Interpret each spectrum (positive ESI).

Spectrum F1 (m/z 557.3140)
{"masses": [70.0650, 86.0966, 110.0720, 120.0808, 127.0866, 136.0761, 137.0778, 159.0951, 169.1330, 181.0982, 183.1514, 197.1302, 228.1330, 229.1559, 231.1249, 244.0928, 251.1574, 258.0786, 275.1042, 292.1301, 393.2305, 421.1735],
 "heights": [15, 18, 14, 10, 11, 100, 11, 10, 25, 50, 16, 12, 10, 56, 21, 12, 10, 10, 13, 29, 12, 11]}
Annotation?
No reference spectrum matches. No formula scored well. Low-mass fragments fit 136.0761 C8H10NO+, 86.0966 C5H12N+, 70.0650 C4H8N+. tR 247 s.

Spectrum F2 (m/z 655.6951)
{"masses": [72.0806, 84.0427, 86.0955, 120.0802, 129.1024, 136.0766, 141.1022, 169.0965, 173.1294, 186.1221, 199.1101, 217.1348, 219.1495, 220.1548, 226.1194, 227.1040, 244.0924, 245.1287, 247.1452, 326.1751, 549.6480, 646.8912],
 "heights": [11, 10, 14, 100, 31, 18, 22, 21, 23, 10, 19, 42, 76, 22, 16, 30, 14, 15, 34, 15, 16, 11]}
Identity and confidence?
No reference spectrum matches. No formula scored well. Low-mass fragments fit 136.0766 C8H10NO+, 86.0955 C5H12N+, 72.0806 C4H10N+. tR 252 s.

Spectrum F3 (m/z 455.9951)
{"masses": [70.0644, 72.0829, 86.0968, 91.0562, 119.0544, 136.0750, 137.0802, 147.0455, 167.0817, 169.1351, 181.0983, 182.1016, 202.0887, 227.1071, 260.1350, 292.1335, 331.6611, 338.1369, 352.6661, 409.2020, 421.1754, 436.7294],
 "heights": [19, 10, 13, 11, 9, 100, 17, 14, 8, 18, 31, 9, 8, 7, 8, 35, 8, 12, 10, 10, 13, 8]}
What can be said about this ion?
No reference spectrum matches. No formula scored well. Low-mass fragments fit 86.0968 C5H12N+, 70.0644 C4H8N+. tR 260 s.

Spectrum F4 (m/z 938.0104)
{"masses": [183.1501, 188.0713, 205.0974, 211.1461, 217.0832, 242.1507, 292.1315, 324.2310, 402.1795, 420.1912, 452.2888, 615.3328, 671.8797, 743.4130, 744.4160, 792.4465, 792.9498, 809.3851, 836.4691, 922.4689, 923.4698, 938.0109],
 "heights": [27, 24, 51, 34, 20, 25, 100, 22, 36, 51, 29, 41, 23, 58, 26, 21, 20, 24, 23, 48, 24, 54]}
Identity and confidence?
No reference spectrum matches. No formula scored well. tR 278 s.

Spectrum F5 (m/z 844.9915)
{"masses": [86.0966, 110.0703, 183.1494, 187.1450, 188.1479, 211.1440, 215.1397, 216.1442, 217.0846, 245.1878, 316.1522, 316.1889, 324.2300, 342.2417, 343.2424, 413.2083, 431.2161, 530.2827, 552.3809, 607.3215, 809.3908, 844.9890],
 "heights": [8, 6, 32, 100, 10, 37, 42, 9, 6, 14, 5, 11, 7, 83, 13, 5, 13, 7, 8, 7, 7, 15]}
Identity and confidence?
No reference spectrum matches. No formula scored well. Low-mass fragments fit 86.0966 C5H12N+. tR 280 s.

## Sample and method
Organism: Mus musculus
Instrument: impact
Method: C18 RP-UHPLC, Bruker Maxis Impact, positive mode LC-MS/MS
Keywords: GNPS, Metabolomics, mus musculus
Accession: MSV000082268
